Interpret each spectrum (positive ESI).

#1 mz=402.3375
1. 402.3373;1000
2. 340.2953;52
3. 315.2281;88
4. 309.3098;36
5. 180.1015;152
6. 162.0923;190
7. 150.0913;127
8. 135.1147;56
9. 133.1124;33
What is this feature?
Ion formula C26H44NO2+; adduct and structure open. This scan alone may not settle the call. Retention time: 645 s.

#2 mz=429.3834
1. 429.3845;1000 [C28H49N2O+ (precursor)]
2. 427.3047;27
3. 387.3691;24
4. 372.3579;35
5. 371.3537;41 [C26H45N+•]
6. 370.3459;171 [C26H44N+ (C2H5NO lost)]
7. 304.3005;29 [C21H38N+]
8. 302.2821;38 [C21H36N+]
9. 286.2497;26
10. 208.1519;43
11. 207.1499;87 [C12H19N2O+]
12. 195.1485;37 [C11H19N2O+]
13. 165.0900;137
14. 148.1111;126 [C10H14N+]
15. 136.1114;79 [C9H14N+]
16. 135.1162;29 [C10H15+]
17. 128.1053;37
18. 109.1055;25
What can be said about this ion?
Ion formula probably C28H49N2O+. Confidence 0.87. Retention time: 645 s.

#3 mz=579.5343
1. 577.5101;73
2. 576.5056;78
3. 298.2813;362
4. 297.2783;1000 [C19H37O2+]
5. 266.2563;95
6. 265.2517;486 [C18H33O+]
7. 247.2418;211 [C18H31+]
8. 213.1865;50
9. 191.1758;49
10. 163.1472;96 [C12H19+]
11. 149.1337;81
12. 139.1121;50 [C9H15O+]
13. 137.1326;50 [C10H17+]
14. 135.1172;86 [C10H15+]
15. 121.1007;72 [C9H13+]
16. 111.0790;63
17. 109.1003;55 [C8H13+]
What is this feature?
Ion formula probably C37H71O4+. Confidence 0.61. Retention time: 646 s.

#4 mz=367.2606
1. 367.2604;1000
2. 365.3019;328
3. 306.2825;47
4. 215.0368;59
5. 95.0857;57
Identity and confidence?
Ion formula C23H36NaO2+; adduct and structure open. This ion alone may not settle the call. Retention time: 648 s.

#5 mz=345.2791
1. 345.2785;1000 [C23H37O2+ (precursor)]
2. 313.2541;85 [C22H33O+ (CH4O lost)]
3. 203.1792;101 [C15H23+]
4. 201.1597;62
5. 175.1458;86
6. 173.1329;69 [C13H17+]
7. 161.1320;129 [C12H17+]
8. 159.1170;74 [C12H15+]
9. 149.1316;72 [C11H17+]
10. 147.1163;123 [C11H15+]
11. 145.1015;73 [C11H13+]
12. 135.1164;118 [C10H15+]
13. 133.1006;143 [C10H13+]
14. 121.1014;169 [C9H13+]
15. 119.0856;156 [C9H11+]
16. 107.0851;113 [C8H11+]
17. 105.0707;212 [C8H9+]
18. 91.0534;98 [C7H7+]
What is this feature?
Probably FA 22:5 methyl ester, C23H36O2, as [M+H]+. Confidence 0.78. Retention time: 649 s.

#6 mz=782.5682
1. 782.5681;1000 [C42H82NNaO8P+ (precursor)]
2. 723.4937;42 [C39H73NaO8P+ (C3H9N lost)]
3. 600.5002;63
4. 599.4999;153
5. 578.5228;62
6. 577.5192;157
7. 239.2384;33
8. 184.0736;526
9. 146.9821;807 [C2H5NaO4P+]
Annotation?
Ion formula C42H82NNaO8P+; adduct and structure open. Class: Glycerophospholipids. Confidence 0.97. Retention time: 653 s.

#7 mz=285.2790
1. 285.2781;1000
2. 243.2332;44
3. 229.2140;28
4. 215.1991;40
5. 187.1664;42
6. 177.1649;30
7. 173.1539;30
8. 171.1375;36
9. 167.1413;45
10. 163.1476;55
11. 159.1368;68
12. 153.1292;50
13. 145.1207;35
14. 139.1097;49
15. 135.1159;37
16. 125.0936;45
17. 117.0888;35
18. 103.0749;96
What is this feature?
Likely formula C18H36O2 ([M+H]+, ion C18H37O2+). Retention time: 653 s.

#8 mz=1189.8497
1. 1189.8494;164 [C72H117O13+ (precursor)]
2. 1173.8499;54
3. 1172.8387;58
4. 1171.8361;66 [C72H115O12+ (H2O lost)]
5. 1154.8455;74
6. 745.5337;80
7. 729.5457;55
8. 728.5228;106
9. 727.5289;229 [C48H71O5+]
10. 710.5189;64
11. 709.5215;151
12. 373.2724;108 [C24H37O3+]
13. 357.2689;107
14. 356.2669;317
15. 355.2618;1000 [C24H35O2+]
16. 353.2448;106 [C24H33O2+]
17. 337.2527;115 [C24H33O+]
18. 245.1560;63
What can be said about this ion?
Ion formula probably C72H117O13+. Confidence 0.56. Retention time: 655 s.
Candidates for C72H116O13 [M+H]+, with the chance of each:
  0.28 CC(CCC(=O)OC1CCC2(C)C(C1)CC(OC(=O)CCC(C)C1CCC3C4C(O)CC5CC(O)CCC5(C)C4CC(O)C13C)C1C2CC(O)C2(C)C(C(C)CCC(=O)O)CCC12)C1CCC2C3C(O)CC4CC(O)CCC4(C)C3CC(O)C12C
  0.72 not listed

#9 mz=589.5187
1. 589.5177;1000 [C38H69O4+ (precursor)]
2. 558.4966;36
3. 557.4904;103 [C37H65O3+ (CH4O lost)]
4. 321.2765;36 [C21H37O2+]
5. 301.1534;85
6. 237.1834;28 [C15H25O2+]
7. 187.1455;28
8. 173.1297;39
9. 151.1472;52 [C11H19+]
10. 149.1301;35
11. 147.1170;30 [C11H15+]
12. 145.1005;41 [C11H13+]
13. 135.1172;53 [C10H15+]
14. 133.0986;40
15. 123.1158;35 [C9H15+]
16. 121.1003;58 [C9H13+]
17. 109.1005;48 [C8H13+]
18. 95.0847;72 [C7H11+]
Identity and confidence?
Ion formula probably C38H69O4+. Confidence 0.69. Retention time: 656 s.

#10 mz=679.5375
1. 679.5347;313 [C36H76N2O7P+ (precursor)]
2. 676.5304;41
3. 636.4890;48
4. 541.5366;57
5. 540.5244;94
6. 539.5222;368
7. 538.5175;1000 [C34H68NO3+]
8. 520.5122;101
9. 397.3785;45 [C24H49N2O2+]
10. 313.2906;75
11. 312.2905;251 [C19H38NO2+]
12. 294.2803;109 [C19H36NO+]
What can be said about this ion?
A weak lead: PE-Cer 34:0;O3, C36H75N2O7P, [M+H]+. Confidence 0.61. Retention time: 656 s.

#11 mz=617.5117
1. 617.5103;1000 [C37H70NaO5+ (precursor)]
2. 615.5445;16
3. 615.4927;14
4. 614.5516;34
5. 540.0128;13
6. 414.2962;11
7. 335.2523;15
8. 322.2467;25
9. 321.2394;125 [C18H34NaO3+]
10. 317.2471;10 [C21H33O2+]
11. 300.2655;11
12. 299.2789;15
13. 298.2805;13
14. 297.2827;16
15. 265.2474;11
16. 177.1636;10 [C13H21+]
Which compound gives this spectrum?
Likely formula C37H70O5 ([M+Na]+, ion C37H70NaO5+). Class: Fatty Acyls. This ion alone may not settle the call. Confidence 0.90. Retention time: 657 s.

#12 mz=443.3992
1. 443.3995;1000 [C29H51N2O+ (precursor)]
2. 387.3753;37 [C26H47N2+ (C3H4O lost)]
3. 372.3609;62 [C26H46N+ (C3H5NO lost)]
4. 371.3476;36
5. 370.3464;171 [C26H44N+ (C3H7NO lost)]
6. 357.3333;49
7. 356.3267;74
8. 302.2803;59
9. 221.1671;39
10. 149.1190;40 [C10H15N+•]
11. 148.1107;112
12. 136.1116;93 [C9H14N+]
Annotation?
Ion formula probably C29H51N2O+. Confidence 0.50. Retention time: 662 s.

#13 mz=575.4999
1. 575.4973;678 [C35H68NaO4+ (precursor)]
2. 573.4809;99
3. 297.2789;1000 [C19H37O2+]
4. 265.2530;445 [C18H33O+]
5. 247.2410;233 [C18H31+]
6. 209.1933;57
7. 191.1789;69 [C14H23+]
8. 185.1534;100 [C11H21O2+]
9. 177.1618;70
10. 163.1469;129 [C12H19+]
11. 151.1465;70
12. 149.1316;106 [C11H17+]
13. 139.1476;78 [C10H19+]
14. 137.1290;70
15. 135.1178;89
16. 121.1012;77 [C9H13+]
17. 111.1146;57
18. 111.0805;76 [C7H11O+]
Annotation?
Likely formula C35H68O4 ([M+Na]+, ion C35H68NaO4+). Class: Fatty Acyls. Confidence 0.73. Retention time: 663 s.
Candidates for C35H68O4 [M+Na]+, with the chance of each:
  0.08 3-hexadecanoyloxypropyl hexadecanoate, CCCCCCCCCCCCCCCC(=O)OCCCOC(=O)CCCCCCCCCCCCCCC
  0.05 2-hexadecanoyloxypropyl hexadecanoate, CCCCCCCCCCCCCCCC(=O)OCC(C)OC(=O)CCCCCCCCCCCCCCC
  0.05 methyl 18-hexadecanoyloxyoctadecanoate, CCCCCCCCCCCCCCCC(=O)OCCCCCCCCCCCCCCCCCC(=O)OC
  0.82 not listed

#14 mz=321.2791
1. 321.2785;1000 [C21H37O2+ (precursor)]
2. 289.2523;218 [C20H33O+ (CH4O lost)]
3. 271.2409;209 [C20H31+ (CH6O2 lost)]
4. 237.1847;79 [C15H25O2+ (C6H12 lost)]
5. 223.1690;99 [C14H23O2+ (C7H14 lost)]
6. 193.1597;109
7. 191.1438;149 [C13H19O+]
8. 187.1477;128
9. 179.1779;109
10. 173.1312;121 [C13H17+]
11. 165.1644;85 [C12H21+]
12. 163.1458;75
13. 151.1476;113 [C11H19+]
14. 149.1329;135 [C11H17+]
15. 137.1312;91
16. 123.1158;125 [C9H15+]
17. 109.1003;250 [C8H13+]
18. 95.0846;127 [C7H11+]
Identity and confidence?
Likely formula C21H36O2 ([M+H]+, ion C21H37O2+). Confidence 0.94. Retention time: 666 s.

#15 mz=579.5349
1. 576.5056;52
2. 298.2812;218
3. 297.2786;1000 [C19H37O2+]
4. 266.2547;98
5. 265.2518;384 [C18H33O+]
6. 248.2466;67
7. 247.2417;262 [C18H31+]
8. 191.1801;54 [C14H23+]
9. 177.1621;53
10. 163.1474;97 [C12H19+]
11. 149.1330;127 [C11H17+]
12. 139.1108;50 [C9H15O+]
13. 135.1172;159 [C10H15+]
14. 123.1144;45
15. 121.1009;100 [C9H13+]
16. 111.1176;60 [C8H15+]
17. 109.1016;46 [C8H13+]
18. 107.0849;47 [C8H11+]
Best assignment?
Ion formula probably C37H71O4+. Confidence 0.61. Retention time: 671 s.

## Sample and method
Sample origin: Homo sapiens
Instrument: maXis
Study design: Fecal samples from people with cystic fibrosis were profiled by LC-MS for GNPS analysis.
Run details: clinical group: cystic fibrosis; material: feces
Title: CF Fecal study
Repository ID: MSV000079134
